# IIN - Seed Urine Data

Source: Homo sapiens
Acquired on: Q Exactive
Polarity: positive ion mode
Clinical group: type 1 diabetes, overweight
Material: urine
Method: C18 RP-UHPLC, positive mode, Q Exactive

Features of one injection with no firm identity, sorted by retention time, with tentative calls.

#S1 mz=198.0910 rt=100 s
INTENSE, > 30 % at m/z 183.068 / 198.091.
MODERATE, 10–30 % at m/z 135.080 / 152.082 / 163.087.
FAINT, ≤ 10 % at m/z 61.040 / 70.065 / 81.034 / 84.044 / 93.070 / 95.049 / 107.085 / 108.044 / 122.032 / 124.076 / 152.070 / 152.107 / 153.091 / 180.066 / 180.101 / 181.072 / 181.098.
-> The ion is C13H12NO+.

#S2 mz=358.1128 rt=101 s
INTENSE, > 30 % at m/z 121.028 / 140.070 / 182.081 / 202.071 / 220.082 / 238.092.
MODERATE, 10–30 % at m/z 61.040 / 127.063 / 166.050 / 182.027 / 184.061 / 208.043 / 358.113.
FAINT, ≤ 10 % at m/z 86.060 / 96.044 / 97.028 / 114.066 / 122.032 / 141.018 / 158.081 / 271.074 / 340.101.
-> Ion formula probably C15H20NO9+.
Peak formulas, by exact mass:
- 86.060: C4H8NO+
- 96.044: C5H6NO+
- 97.028: C5H5O2+
- 121.028: C7H5O2+
- 140.070: C7H10NO2+
- 141.018: C6H5O4+
- 158.081: C7H12NO3+
- 166.050: C8H8NO3+ (loss of C7H12O6)
- 182.081: C9H12NO3+ (loss of C6H8O6)
- 184.061: C8H10NO4+ (loss of C7H10O5)
- 202.071: C8H12NO5+ (loss of C7H8O4)
- 220.082: C8H14NO6+ (loss of C7H6O3)
- 238.092: C8H16NO7+ (loss of C7H4O2)
- 340.101: C15H18NO8+ (loss of H2O)
- 358.113: C15H20NO9+ (precursor)

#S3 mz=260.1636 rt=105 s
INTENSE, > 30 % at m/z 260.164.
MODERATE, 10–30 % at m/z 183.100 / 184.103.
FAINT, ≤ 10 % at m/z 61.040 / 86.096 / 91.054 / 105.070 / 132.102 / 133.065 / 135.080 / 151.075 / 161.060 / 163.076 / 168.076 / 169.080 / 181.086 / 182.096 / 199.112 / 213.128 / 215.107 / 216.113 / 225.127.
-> Precursor loses H2O + NH3 to 225.127, C2H7N to 215.107. By mass alone: 132.102 C6H14NO2+, 105.070 C8H9+, 91.054 C7H7+, 86.096 C5H12N+. Formula: undetermined. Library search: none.
